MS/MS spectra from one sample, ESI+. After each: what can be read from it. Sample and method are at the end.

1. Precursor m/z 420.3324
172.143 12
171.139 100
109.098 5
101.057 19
Tentative composition C22H46NO6+. RT = 1783 s

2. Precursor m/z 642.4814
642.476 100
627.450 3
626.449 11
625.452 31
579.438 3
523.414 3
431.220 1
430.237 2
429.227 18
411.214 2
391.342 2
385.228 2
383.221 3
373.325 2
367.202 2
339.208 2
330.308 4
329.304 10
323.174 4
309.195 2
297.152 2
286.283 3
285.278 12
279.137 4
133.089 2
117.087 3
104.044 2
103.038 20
Ranked ion formulas (unconfirmed): C38H64N3O5+ 0.39. Neutral losses: NH3 to 625.452. Low-mass fragments fit 103.038 C4H7O3+. RT = 1789 s

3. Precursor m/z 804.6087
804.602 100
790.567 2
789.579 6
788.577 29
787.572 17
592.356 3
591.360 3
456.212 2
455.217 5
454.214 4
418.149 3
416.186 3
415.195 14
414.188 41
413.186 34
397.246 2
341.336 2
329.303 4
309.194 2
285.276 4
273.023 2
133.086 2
Tentative composition C40H86NO14+. RT = 1790 s

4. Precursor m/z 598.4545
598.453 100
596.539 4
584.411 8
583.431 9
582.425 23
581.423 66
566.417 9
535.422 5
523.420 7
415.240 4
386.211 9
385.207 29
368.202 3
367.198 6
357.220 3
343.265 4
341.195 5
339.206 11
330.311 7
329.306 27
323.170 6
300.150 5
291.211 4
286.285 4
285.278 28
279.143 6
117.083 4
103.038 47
Neutral losses: NH3 to 581.423, C2H5NO2 to 523.420. Low-mass fragments fit 103.038 C4H7O3+. RT = 1792 s

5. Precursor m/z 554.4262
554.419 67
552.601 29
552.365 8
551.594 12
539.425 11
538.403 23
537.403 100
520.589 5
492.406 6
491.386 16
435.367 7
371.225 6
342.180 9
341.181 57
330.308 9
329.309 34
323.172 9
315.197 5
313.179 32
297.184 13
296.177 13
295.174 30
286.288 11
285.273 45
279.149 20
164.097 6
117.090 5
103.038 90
Ranked ion formulas (unconfirmed): C34H56N3O3+ 0.22. Low-mass fragments fit 103.038 C4H7O3+. RT = 1795 s

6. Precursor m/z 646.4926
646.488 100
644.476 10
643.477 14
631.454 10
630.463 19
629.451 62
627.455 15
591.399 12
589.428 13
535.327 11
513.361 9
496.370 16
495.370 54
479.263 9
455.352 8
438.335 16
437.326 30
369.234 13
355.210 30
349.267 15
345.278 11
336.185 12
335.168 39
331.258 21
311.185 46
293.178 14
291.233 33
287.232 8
Tentative composition C35H68NO9+. (p = 0.63). RT = 1796 s.
Peak formulas, by exact mass: m/z 287.232 C20H31O+ | m/z 291.233 C19H31O2+ | m/z 311.185 C17H27O5+ | m/z 331.258 C22H35O2+ | m/z 335.168 C15H27O8+ | m/z 345.278 C23H37O2+ | m/z 355.210 C19H31O6+ | m/z 438.335 C22H48NO7+ | m/z 589.428 C32H61O9+ (loss of C3H7N) | m/z 646.488 C35H68NO9+ (precursor)

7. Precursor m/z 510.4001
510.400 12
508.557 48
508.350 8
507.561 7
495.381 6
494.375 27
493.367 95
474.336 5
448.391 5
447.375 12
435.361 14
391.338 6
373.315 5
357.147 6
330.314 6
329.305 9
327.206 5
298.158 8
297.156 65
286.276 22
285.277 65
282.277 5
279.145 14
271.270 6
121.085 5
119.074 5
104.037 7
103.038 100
Ranked ion formulas (unconfirmed): C26H56NO8+ 0.24. Neutral losses: NH3 to 493.367. Low-mass fragments fit 121.085 C5H13O3+, 103.038 C4H7O3+. RT = 1798 s

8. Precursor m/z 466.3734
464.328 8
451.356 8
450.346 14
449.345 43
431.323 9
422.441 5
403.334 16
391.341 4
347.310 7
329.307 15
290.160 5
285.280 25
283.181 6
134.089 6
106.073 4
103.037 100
Tentative composition C24H52NO7+. (p = 0.58). RT = 1801 s.
Peak formulas, by exact mass: m/z 103.037 C4H7O3+ | m/z 285.280 C18H37O2+ (loss of C6H15NO5) | m/z 391.341 C22H47O5+ (loss of C2H5NO2) | m/z 449.345 C24H49O7+ (loss of NH3)
Possible structures for C24H48O7 [M+NH4]+ (probability): CCCCCCCCCCCCCCOCCOCCOCCOCCOCC(=O)O: 0.38 | other: 0.62

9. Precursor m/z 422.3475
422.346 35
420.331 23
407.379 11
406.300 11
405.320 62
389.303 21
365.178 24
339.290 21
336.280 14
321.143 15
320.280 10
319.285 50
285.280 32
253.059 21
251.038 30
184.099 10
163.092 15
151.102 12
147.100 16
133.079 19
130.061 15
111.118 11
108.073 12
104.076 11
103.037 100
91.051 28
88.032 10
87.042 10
Ranked ion formulas (unconfirmed): C22H48NO6+ 0.52. Top candidate: [M+NH4]+ of C22H44O6. Under C22H48NO6+: peaks explained: 405.320 C22H45O6+, 339.290 C21H39O3+, 320.280 C17H38NO4+, 285.280 C18H37O2+, 147.100 C7H15O3+, 111.118 C8H15+, 103.037 C4H7O3+. Neutral losses: NH3 to 405.320. RT = 1805 s

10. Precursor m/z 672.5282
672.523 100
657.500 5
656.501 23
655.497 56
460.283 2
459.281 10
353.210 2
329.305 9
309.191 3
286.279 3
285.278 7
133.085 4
Tentatively CCCCCCCCCCCCCCOCCOCCOCCOCCOCCOCCOCCOCCOCCOCCO or a related isomer (C34H70O11, [M+NH4]+). Likely class: Organooxygen compounds. (p = 0.54). RT = 1809 s.
Peak formulas, by exact mass: m/z 133.085 C6H13O3+ | m/z 285.278 C18H37O2+ | m/z 309.191 C14H29O7+ | m/z 329.305 C20H41O3+ | m/z 459.281 C20H43O11+ | m/z 655.497 C34H71O11+ (loss of NH3) | m/z 672.523 C34H74NO11+ (precursor)
Possible structures for C34H70O11 [M+NH4]+ (probability): CCCCCCCCCCCCCCOCCOCCOCCOCCOCCOCCOCCOCCOCCOCCO: 0.54 | other: 0.46

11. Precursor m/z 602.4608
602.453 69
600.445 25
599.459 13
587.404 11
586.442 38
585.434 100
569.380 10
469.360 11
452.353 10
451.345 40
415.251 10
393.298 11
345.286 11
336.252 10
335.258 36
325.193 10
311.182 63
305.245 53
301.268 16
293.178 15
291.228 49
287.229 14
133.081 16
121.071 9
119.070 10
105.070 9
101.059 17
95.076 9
Neutral losses: NH3 to 585.434. RT = 1811 s

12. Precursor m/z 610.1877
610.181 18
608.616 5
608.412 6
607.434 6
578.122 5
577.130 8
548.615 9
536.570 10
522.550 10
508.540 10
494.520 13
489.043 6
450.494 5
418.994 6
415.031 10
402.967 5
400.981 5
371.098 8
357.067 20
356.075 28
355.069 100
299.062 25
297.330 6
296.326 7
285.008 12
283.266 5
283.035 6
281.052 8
Reads as siloxane background ion. This scan alone may not settle the call. (p = 0.93). RT = 1813 s

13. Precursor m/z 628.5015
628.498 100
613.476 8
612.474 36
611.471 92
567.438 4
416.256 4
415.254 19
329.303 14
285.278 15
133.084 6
Tentatively CCCCCCCCCCCCCCOCCOCCOCCOCCOCCOCCOCCOCCOCCO or a related isomer (C32H66O10, [M+NH4]+). Likely class: Organooxygen compounds. (p = 0.53). RT = 1815 s.
Peak formulas, by exact mass: m/z 133.084 C6H13O3+ | m/z 285.278 C18H37O2+ | m/z 329.303 C20H41O3+ | m/z 415.254 C18H39O10+ | m/z 567.438 C30H63O9+ (loss of C2H7NO) | m/z 611.471 C32H67O10+ (loss of NH3) | m/z 628.498 C32H70NO10+ (precursor)
Possible structures for C32H66O10 [M+NH4]+ (probability): CCCCCCCCCCCCCCOCCOCCOCCOCCOCCOCCOCCOCCOCCO: 0.53 | other: 0.47

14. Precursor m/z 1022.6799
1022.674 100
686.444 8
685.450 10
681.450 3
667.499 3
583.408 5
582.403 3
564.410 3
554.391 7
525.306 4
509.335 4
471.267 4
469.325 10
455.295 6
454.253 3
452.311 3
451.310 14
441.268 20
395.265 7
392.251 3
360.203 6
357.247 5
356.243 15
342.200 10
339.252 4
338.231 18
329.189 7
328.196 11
Tentatively Surfactin B, CC(C)CCCCCCCCC1CC(=O)NC(CCC(=O)O)C(=O)NC(CC(C)C)C(=O)NC(CC(C)C)C(=O)NC(C(C)C)C(=O)NC(CC(=O)O)C(=O)NC(CC(C)C)C(=O)NC(CC(C)C)C(=O)O1 or a related isomer (C52H91N7O13, [M+H]+). Likely class: Peptidomimetics. (p = 0.52). RT = 1818 s.
Possible structures for C52H91N7O13 [M+H]+ (probability): Surfactin B, CC(C)CCCCCCCCC1CC(=O)NC(CCC(=O)O)C(=O)NC(CC(C)C)C(=O)NC(CC(C)C)C(=O)NC(C(C)C)C(=O)NC(CC(=O)O)C(=O)NC(CC(C)C)C(=O)NC(CC(C)C)C(=O)O1: 0.52 | Surfactin, CCCCCCCCCCCC1CC(=O)NC(CCC(=O)O)C(=O)NC(CC(C)C)C(=O)NC(CC(C)C)C(=O)NC(C(C)C)C(=O)NC(CC(=O)O)C(=O)NC(CC(C)C)C(=O)NC(CC(C)C)C(=O)O1: 0.06 | other: 0.42

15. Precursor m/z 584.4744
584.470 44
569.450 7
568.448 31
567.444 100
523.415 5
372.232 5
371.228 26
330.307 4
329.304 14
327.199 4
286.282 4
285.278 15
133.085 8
Tentatively CCCCCCCCCCCCCCOCCOCCOCCOCCOCCOCCOCCOCCO or a related isomer (C30H62O9, [M+NH4]+). (p = 0.56). RT = 1820 s.
Peak formulas, by exact mass: m/z 133.085 C6H13O3+ | m/z 285.278 C18H37O2+ | m/z 327.199 C14H31O8+ | m/z 371.228 C16H35O9+ | m/z 523.415 C28H59O8+ (loss of C2H7NO) | m/z 567.444 C30H63O9+ (loss of NH3) | m/z 584.470 C30H66NO9+ (precursor)
Possible structures for C30H62O9 [M+NH4]+ (probability): CCCCCCCCCCCCCCOCCOCCOCCOCCOCCOCCOCCOCCO: 0.56 | other: 0.44

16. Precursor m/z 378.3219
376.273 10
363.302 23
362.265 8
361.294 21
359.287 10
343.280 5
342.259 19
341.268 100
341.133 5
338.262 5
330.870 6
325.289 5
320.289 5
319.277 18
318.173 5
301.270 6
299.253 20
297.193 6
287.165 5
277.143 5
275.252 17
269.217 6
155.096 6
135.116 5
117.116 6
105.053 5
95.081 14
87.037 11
Neutral losses: NH3 to 361.294. Low-mass fragments fit 105.053 C4H9O3+. RT = 1822 s

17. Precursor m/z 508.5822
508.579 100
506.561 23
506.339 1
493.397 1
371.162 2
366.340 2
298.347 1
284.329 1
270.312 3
Tentative composition C35H74N+. RT = 1826 s

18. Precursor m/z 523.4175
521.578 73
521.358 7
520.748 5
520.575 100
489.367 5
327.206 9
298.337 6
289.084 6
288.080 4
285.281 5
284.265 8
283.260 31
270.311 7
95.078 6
Tentative composition C28H59O8+. Another ion of the same compound would help confirm this. RT = 1827 s

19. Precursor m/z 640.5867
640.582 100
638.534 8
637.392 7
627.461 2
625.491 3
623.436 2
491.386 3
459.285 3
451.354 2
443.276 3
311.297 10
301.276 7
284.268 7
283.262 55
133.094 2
Tentative composition C39H78NO5+. (p = 0.58). RT = 1828 s.
Peak formulas, by exact mass: m/z 283.262 C18H35O2+ | m/z 640.582 C39H78NO5+ (precursor)

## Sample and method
Species: Bacteria (unidentified marine isolate)
Acquired on: micrOTOF-Q II
Sample metadata: extract: ethyl acetate; medium: A1 liquid medium; insecticidal activity class: C; method: C18 reverse phase, ESI positive, micrOTOF-Q II; material: bacterial culture extract
Dataset: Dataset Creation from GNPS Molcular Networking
Tags: Marine, Bacteria
